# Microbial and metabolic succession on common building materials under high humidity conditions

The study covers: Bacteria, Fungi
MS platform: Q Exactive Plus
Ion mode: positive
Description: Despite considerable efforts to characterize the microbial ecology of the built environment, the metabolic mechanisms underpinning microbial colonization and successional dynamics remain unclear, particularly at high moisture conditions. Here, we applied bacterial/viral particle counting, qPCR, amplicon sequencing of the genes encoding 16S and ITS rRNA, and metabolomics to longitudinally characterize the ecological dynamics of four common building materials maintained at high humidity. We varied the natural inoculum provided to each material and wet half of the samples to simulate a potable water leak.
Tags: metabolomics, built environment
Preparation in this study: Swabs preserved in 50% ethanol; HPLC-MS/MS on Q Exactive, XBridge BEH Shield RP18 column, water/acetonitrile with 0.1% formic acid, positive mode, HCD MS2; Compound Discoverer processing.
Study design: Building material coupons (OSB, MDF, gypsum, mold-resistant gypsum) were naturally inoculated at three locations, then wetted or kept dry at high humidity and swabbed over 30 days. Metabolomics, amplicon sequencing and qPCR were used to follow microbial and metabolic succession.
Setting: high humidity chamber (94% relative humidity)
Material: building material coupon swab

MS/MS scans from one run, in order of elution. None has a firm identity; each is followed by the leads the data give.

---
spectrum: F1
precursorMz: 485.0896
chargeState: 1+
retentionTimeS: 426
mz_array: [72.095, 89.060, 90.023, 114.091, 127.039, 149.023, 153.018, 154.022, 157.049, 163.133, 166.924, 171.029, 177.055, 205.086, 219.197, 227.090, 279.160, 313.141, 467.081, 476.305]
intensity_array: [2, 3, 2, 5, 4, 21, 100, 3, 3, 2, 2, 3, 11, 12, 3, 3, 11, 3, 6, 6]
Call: Likely formula C20H20O14 ([M+H]+, ion C20H21O14+).
Fragment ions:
- m/z 467.081 C20H19O13+ (H2O lost)
- m/z 205.086 C12H13O3+
- m/z 177.055 C10H9O3+
- m/z 153.018 C7H5O4+
- m/z 149.023 C8H5O3+
- m/z 127.039 C6H7O3+
Ranked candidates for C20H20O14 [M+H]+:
- O=C(OCC1OC(OC(=O)c2cc(O)c(O)c(O)c2)C(O)C(O)C1O)c1cc(O)c(O)c(O)c1: 13%
- something else: 87%

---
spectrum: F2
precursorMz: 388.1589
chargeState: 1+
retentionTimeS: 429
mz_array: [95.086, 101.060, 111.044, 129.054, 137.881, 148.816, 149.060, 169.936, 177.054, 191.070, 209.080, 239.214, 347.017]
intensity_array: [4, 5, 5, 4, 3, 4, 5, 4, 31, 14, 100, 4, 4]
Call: [M+NH4]+ of C17H22O9; a weak lead is sinapaldehyde glucoside, COc1cc(C=CC=O)cc(OC)c1OC1OC(CO)C(O)C(O)C1O or something close to it. Class: Organooxygen compounds.
Fragment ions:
- m/z 209.080 C11H13O4+
- m/z 191.070 C11H11O3+
- m/z 177.054 C10H9O3+
- m/z 149.060 C9H9O2+
- m/z 111.044 C6H7O2+
- m/z 101.060 C5H9O2+
- m/z 95.086 C7H11+
Ranked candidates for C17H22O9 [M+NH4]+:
- sinapaldehyde glucoside, COc1cc(C=CC=O)cc(OC)c1OC1OC(CO)C(O)C(O)C1O: 56%
- something else: 44%

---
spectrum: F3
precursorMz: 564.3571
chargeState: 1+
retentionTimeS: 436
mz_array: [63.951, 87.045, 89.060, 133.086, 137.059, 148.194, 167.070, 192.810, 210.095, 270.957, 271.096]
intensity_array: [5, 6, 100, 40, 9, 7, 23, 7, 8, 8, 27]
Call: [M+NH4]+ of C24H50O13; best candidate, uncertain: dodecaethylene glycol, OCCOCCOCCOCCOCCOCCOCCOCCOCCOCCOCCOCCO.
Fragment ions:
- m/z 271.096 C16H15O4+
- m/z 167.070 C9H11O3+
- m/z 137.059 C8H9O2+
- m/z 133.086 C6H13O3+
- m/z 89.060 C4H9O2+
- m/z 87.045 C4H7O2+
Ranked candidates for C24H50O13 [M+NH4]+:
- dodecaethylene glycol, OCCOCCOCCOCCOCCOCCOCCOCCOCCOCCOCCOCCO: 67%
- OCCOCCOCCOCCOCCOCCCCOCCOCCOCCOCCOCCOO: 4%
- something else: 29%

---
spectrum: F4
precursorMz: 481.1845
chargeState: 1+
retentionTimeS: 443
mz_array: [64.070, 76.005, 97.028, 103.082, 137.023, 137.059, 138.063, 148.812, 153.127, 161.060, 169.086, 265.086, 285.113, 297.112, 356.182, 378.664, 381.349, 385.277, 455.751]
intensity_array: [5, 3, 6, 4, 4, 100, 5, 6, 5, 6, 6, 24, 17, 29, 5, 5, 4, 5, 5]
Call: Ion formula probably C27H29O8+.
Fragment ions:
- m/z 297.112 C18H17O4+
- m/z 285.113 C17H17O4+
- m/z 265.086 C17H13O3+
- m/z 169.086 C9H13O3+
- m/z 161.060 C10H9O2+
- m/z 153.127 C10H17O+
- m/z 137.059 C8H9O2+
- m/z 137.023 C7H5O3+
- m/z 97.028 C5H5O2+

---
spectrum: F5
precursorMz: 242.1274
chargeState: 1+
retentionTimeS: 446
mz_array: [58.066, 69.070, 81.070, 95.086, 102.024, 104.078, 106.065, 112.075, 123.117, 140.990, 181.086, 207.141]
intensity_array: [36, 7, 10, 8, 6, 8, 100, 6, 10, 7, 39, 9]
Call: Small ions: 123.117 C9H15+, 106.065 C7H8N+, 95.086 C7H11+, 81.070 C6H9+, 69.070 C5H9+, 58.066 C3H8N+. No confident formula. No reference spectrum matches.

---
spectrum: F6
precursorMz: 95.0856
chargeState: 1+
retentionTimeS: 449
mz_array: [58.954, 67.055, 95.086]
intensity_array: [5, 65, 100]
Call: Likely formula C7H12O ([M+H-H2O]+, ion C7H11+). A better scan would help confirm this.
Fragment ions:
- m/z 95.086 C7H11+ (precursor)
- m/z 67.055 C5H7+ (C2H4 lost)
Ranked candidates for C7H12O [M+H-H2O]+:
- 2E,4Z-Heptadien-1-ol, CCC=CC=CCO: 19%
- something else: 81%

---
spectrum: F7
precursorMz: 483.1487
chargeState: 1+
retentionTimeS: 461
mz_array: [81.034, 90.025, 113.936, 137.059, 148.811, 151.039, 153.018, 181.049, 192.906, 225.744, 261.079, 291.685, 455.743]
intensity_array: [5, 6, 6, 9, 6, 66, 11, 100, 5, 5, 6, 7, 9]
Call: Likely formula C22H26O12 ([M+H]+, ion C22H27O12+). A better scan would help confirm this.
Fragment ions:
- m/z 181.049 C9H9O4+
- m/z 153.018 C7H5O4+
- m/z 151.039 C8H7O3+
- m/z 137.059 C8H9O2+
- m/z 81.034 C5H5O+
Ranked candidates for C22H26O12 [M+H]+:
- 4-Hydroxy-2-methoxyphenol 1-O-(6-O-syringoyl)glucoside, COc1cc(O)ccc1OC1OC(COC(=O)c2cc(OC)c(O)c(OC)c2)C(O)C(O)C1O: 9%
- COc1cc(OC2OC(COC(=O)c3cc(OC)c(O)c(OC)c3)C(O)C(O)C2O)ccc1O: 6%
- something else: 85%

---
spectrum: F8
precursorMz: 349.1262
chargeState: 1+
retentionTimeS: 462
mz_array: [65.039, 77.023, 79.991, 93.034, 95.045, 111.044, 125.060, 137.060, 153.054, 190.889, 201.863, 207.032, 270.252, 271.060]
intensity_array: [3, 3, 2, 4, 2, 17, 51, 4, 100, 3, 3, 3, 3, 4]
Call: Likely formula C18H20O7 ([M+H]+, ion C18H21O7+).
Fragment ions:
- m/z 271.060 C15H11O5+ (C3H10O2 lost)
- m/z 153.054 C8H9O3+
- m/z 125.060 C7H9O2+
- m/z 111.044 C6H7O2+
Ranked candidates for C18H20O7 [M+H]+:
- COc1cc(C(O)C(CO)Oc2ccc(C=O)cc2OC)ccc1O: 17%
- COc1cc(C2Oc3cc(CO)cc(OC)c3OC2CO)ccc1O: 5%
- something else: 78%

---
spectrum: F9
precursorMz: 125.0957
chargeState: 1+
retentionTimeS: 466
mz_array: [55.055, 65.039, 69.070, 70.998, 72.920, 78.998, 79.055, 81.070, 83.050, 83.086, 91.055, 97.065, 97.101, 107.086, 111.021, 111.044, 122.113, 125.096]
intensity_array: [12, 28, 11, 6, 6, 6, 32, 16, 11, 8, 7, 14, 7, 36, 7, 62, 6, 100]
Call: Composition C8H13O+; not identified further. May be an in-source fragment.
Fragment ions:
- m/z 125.096 C8H13O+ (precursor)
- m/z 107.086 C8H11+ (H2O lost)
- m/z 97.101 C7H13+ (CO lost)
- m/z 97.065 C6H9O+ (C2H4 lost)
- m/z 91.055 C7H7+ (CH6O lost)
- m/z 83.086 C6H11+ (C2H2O lost)
- m/z 83.050 C5H7O+ (C3H6 lost)
- m/z 81.070 C6H9+ (C2H4O lost)
- m/z 79.055 C6H7+ (C2H6O lost)
- m/z 69.070 C5H9+ (C3H4O lost)
- m/z 65.039 C5H5+ (C3H8O lost)
- m/z 55.055 C4H7+ (C4H6O lost)

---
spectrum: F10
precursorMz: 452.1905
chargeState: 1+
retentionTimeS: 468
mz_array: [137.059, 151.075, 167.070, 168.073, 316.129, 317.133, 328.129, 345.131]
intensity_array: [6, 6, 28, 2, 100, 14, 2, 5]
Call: No confident formula. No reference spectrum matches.

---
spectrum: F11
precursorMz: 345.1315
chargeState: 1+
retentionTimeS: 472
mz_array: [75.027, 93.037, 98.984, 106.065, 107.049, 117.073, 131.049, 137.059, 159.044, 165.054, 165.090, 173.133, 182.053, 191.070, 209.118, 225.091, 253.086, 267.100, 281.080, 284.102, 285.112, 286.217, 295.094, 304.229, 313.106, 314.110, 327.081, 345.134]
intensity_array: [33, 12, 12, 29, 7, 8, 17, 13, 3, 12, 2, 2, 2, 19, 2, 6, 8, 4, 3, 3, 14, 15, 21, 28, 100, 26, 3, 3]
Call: Likely formula C19H20O6 ([M+H]+, ion C19H21O6+).

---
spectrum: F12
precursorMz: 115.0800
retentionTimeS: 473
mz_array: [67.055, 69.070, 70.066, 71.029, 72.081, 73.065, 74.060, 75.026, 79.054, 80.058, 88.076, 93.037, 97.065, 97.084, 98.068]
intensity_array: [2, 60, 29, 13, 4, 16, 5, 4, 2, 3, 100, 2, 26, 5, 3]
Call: No confident formula. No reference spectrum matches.

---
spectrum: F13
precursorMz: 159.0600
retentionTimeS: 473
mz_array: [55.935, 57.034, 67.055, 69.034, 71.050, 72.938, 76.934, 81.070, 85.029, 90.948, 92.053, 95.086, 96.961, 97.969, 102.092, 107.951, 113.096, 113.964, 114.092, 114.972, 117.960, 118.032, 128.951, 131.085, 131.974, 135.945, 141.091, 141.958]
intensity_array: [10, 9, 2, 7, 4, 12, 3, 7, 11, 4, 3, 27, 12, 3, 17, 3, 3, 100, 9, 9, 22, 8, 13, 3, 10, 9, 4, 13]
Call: Likely inorganic or metal-containing ion.

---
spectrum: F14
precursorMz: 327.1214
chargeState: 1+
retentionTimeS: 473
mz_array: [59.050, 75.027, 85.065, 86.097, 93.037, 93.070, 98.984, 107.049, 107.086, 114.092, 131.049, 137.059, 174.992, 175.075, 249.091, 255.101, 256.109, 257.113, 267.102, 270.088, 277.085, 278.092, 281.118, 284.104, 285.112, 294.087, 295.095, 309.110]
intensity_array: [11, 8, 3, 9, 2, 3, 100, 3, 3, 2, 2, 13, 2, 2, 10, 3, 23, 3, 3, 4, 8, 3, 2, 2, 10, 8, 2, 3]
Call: Ion formula probably C19H19O5+.

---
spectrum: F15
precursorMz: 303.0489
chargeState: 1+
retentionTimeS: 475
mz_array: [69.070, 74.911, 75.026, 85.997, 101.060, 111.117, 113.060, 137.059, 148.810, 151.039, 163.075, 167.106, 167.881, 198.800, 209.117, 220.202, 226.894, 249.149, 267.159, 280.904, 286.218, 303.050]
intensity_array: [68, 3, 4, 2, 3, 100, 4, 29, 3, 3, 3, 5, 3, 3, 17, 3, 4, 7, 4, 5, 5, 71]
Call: Composition C15H11O7+; not identified further. A better scan would help confirm this.
